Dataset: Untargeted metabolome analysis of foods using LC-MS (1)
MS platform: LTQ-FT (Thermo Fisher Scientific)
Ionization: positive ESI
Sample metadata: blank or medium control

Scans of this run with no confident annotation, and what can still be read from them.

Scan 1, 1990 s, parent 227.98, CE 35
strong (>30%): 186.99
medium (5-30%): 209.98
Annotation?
Likely inorganic or metal-containing ion.

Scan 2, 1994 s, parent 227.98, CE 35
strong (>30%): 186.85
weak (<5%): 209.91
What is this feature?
Likely inorganic or metal-containing ion.

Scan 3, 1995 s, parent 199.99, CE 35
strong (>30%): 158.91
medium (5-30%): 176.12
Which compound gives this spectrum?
Likely inorganic or metal-containing ion.

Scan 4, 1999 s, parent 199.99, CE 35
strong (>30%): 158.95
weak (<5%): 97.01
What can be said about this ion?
Likely inorganic or metal-containing ion.

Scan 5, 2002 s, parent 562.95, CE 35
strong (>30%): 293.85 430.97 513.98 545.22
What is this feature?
Likely inorganic or metal-containing ion.

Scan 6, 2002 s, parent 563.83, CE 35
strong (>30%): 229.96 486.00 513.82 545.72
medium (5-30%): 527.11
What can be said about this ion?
Likely inorganic or metal-containing ion.

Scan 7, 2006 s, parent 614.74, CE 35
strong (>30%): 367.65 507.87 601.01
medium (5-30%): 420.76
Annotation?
Likely inorganic or metal-containing ion.

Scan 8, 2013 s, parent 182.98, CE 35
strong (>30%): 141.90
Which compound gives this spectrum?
Likely inorganic or metal-containing ion.

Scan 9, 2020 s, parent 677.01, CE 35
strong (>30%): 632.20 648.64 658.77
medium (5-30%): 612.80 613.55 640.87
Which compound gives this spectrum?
Likely inorganic or metal-containing ion.

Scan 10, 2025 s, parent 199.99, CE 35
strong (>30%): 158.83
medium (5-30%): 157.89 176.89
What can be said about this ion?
Likely inorganic or metal-containing ion.

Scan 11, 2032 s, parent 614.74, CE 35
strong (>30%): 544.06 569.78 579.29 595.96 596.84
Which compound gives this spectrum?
Likely inorganic or metal-containing ion.

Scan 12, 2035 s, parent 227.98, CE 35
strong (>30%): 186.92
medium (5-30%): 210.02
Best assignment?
Likely inorganic or metal-containing ion.

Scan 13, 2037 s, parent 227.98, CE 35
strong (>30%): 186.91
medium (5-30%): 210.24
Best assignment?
Likely inorganic or metal-containing ion.

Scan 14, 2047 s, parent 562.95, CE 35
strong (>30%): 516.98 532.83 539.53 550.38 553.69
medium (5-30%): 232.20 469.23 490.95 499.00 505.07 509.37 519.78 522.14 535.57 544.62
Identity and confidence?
Likely inorganic or metal-containing ion.

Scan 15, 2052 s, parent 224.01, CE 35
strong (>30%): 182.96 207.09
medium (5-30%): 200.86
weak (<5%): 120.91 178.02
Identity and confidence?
Likely inorganic or metal-containing ion. The spectrum may be mixed.
